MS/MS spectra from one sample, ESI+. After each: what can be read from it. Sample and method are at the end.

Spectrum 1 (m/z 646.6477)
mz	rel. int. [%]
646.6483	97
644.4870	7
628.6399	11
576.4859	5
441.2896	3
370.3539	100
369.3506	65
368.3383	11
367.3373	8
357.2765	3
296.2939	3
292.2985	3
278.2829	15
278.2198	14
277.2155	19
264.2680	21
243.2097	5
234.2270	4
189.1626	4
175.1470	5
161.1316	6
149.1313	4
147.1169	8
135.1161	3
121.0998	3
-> Best ion formula, uncertain: C43H84NO2+. It comes off at 9.1 min.

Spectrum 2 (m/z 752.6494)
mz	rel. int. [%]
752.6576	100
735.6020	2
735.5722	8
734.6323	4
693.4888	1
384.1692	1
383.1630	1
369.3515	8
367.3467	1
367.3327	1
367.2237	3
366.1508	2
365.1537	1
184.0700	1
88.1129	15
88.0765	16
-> Fragments with one fitting formula: 88.1129 C5H14N+, 88.0765 C4H10NO+. It comes off at 9.2 min.

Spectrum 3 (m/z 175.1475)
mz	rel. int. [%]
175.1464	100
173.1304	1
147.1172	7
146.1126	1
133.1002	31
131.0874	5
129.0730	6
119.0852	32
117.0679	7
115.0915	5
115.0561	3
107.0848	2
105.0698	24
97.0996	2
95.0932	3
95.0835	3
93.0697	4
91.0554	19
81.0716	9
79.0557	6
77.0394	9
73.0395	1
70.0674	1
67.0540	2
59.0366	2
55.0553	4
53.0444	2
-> Formula candidates: C13H19+ (60% of fragment height). Assuming C13H19+: fragment formulas: 147.1172 C11H15+, 133.1002 C10H13+, 119.0852 C9H11+, 107.0848 C8H11+, 105.0698 C8H9+, 93.0697 C7H9+, 91.0554 C7H7+, 77.0394 C6H5+, 67.0540 C5H7+, 55.0553 C4H7+. Neutral losses: C2H4 to 147.1172, C3H6 to 133.1002, C4H8 to 119.0852. It comes off at 9.2 min.

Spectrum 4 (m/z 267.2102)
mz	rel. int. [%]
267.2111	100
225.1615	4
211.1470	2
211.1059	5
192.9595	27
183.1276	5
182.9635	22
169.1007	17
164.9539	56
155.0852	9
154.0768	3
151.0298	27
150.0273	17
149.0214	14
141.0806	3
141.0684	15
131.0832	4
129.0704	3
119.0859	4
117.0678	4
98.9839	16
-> Best ion formula, uncertain: C20H27+. This spectrum alone may not be enough to confirm it. It comes off at 9.2 min.

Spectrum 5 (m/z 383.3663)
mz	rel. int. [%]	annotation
383.3656	100	C28H47+ precursor
365.3273	2
302.1421	1
301.2886	1	C22H37+ (C6H10 lost)
301.1396	14
287.2722	2	C21H35+ (C7H12 lost)
285.2538	1
273.2576	3	C20H33+ (C8H14 lost)
257.2241	1
243.2105	3	C18H27+ (C10H20 lost)
215.1783	2	C16H23+ (C12H24 lost)
203.1794	2	C15H23+ (C13H24 lost)
189.1646	2	C14H21+ (C14H26 lost)
177.1620	1
175.1473	4	C13H19+
163.1476	2	C12H19+
161.1320	7	C12H17+
149.1317	3	C11H17+
147.1162	8	C11H15+
137.1320	1	C10H17+
135.1165	4	C10H15+
133.1001	2	C10H13+
131.0843	1
121.1018	1	C9H13+
119.0858	3	C9H11+
109.1008	2	C8H13+
95.0876	2
81.0713	3
-> Composition C28H47+; not identified further. Likely class: Steroids and steroid derivatives. Estimated probability 0.91. It comes off at 9.4 min.
Possible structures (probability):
- Campesterol, CC(C)C(C)CCC(C)C1CCC2C3CC=C4CC(O)CCC4(C)C3CCC12C as [M+H-H2O]+ 10%
- C=C1CCC2(C)C(=CCC3C2CCC2(C)C(C(C)CCCC(C)C)CCC32)C1 as [M+H]+ 7%
- 6alpha-hydroxycampestanol, CC(C)C(C)CCC(C)C1CCC2C3CC(O)C4CC(O)CCC4(C)C3CCC12C as [M+H-2H2O]+ 4%
- something else 79%

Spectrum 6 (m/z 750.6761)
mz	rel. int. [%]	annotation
750.6708	100	C50H88NO3+ precursor
732.7222	2
540.5347	1	C34H70NO3+
522.5217	5	C34H68NO2+
508.5070	1	C33H66NO2+
494.4926	1	C32H64NO2+
369.3521	2	C27H45+
295.2256	1	C18H31O3+
88.1128	22
88.0762	3
-> Best ion formula, uncertain: C50H88NO3+. Estimated probability 0.59. It comes off at 9.4 min.

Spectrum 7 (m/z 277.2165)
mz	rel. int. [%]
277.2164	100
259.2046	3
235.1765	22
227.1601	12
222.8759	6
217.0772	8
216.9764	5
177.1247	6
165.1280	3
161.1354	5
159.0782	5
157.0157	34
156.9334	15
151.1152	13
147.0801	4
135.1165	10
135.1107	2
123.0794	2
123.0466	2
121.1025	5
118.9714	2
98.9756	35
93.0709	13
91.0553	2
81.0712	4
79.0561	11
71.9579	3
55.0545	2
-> Best ion formula, uncertain: C18H29O2+. Much of the strong signal is not assigned to this ion. It comes off at 9.5 min.

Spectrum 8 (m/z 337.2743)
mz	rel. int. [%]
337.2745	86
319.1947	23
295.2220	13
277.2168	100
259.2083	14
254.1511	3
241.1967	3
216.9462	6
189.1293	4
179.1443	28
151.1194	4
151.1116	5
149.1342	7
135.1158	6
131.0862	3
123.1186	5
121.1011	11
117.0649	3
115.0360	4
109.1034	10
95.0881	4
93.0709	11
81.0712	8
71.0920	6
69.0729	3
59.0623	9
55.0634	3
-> Formula candidates: C21H37O3+ (40% of fragment height). Assuming C21H37O3+: assigned ions: 277.2168 C18H29O2+, 179.1443 C12H19O+, 151.1116 C10H15O+, 135.1158 C10H15+, 121.1011 C9H13+, 93.0709 C7H9+. It comes off at 9.5 min.

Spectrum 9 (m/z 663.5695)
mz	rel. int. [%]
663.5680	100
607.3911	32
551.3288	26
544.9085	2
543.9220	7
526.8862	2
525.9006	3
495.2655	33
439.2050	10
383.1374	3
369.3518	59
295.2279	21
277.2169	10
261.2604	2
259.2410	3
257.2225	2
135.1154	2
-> C45H75O3+; most likely C45H74O3 as [M+H]+. No structure assigned. It comes off at 9.5 min.

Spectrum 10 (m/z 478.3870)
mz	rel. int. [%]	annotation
478.3874	51	C29H52NO4+ precursor
149.0234	17	C8H5O3+
121.0280	7	C7H5O2+
88.1129	100	C5H14N+
88.0769	17
-> Best ion formula, uncertain: C29H52NO4+. Estimated probability 0.87. It comes off at 9.5 min.

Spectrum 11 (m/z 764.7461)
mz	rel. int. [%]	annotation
764.7491	100	C49H98NO4+ precursor
746.7714	1
746.7379	18	C49H96NO3+ (H2O lost)
579.5327	5	C37H71O4+ (C12H27N lost)
575.5015	3
554.5535	2	C35H72NO3+
549.4891	1
547.4719	1
540.5343	7	C34H70NO3+
536.5400	4	C35H70NO2+
535.4724	7
533.4617	1
526.5162	5	C33H68NO3+
522.5237	18	C34H68NO2+
521.4568	4
519.4382	2
512.4977	1
508.5085	30	C33H66NO2+
507.4421	2
493.4263	3
491.4106	2
490.4946	2
467.4084	2	C29H55O4+
465.3974	2
284.2945	2	C18H38NO+
266.2823	2	C18H36N+
256.2643	2	C16H34NO+
184.0730	3
-> Best ion formula, uncertain: C49H98NO4+. Estimated probability 0.54. It comes off at 9.6 min.

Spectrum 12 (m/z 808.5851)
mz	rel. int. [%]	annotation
808.5828	100	C44H84NNaO8P+ precursor
790.7592	1
749.5620	1
749.5088	7	C41H75NaO8P+ (C3H9N lost)
721.4783	1	C39H71NaO8P+ (C5H13N lost)
625.5167	6
603.5312	1
552.5366	1	C35H70NO3+
184.0729	10
146.9816	1	C2H5NaO4P+
-> Best ion formula, uncertain: C44H84NNaO8P+. Likely class: Glycerophospholipids. Estimated probability 0.53. It comes off at 9.6 min.

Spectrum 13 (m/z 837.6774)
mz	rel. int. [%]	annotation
837.6823	100	C47H95N2NaO6P+ precursor
834.9633	1
778.6105	16	C44H86NNaO6P+ (C3H9N lost)
654.6155	8
578.5179	1
185.0770	2
184.0730	11
-> Likely the lipid SM 42:1;O2 (C47H95N2O6P, [M+Na]+). Estimated probability 0.78. It comes off at 9.6 min.

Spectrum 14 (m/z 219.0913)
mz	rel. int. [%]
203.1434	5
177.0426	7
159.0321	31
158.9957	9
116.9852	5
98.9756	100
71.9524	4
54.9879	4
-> Reads as metal adduct ion. Estimated probability 0.71. It comes off at 9.6 min.

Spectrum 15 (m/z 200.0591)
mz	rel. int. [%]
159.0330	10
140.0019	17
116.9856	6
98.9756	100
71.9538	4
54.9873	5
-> Reads as calcium adduct ion (CaC7H14NO3+). Estimated probability 0.58. It comes off at 9.6 min.

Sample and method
Organism: Ovis aries
Treatment: gestational BPA
Material: plasma
Dose: medium
Data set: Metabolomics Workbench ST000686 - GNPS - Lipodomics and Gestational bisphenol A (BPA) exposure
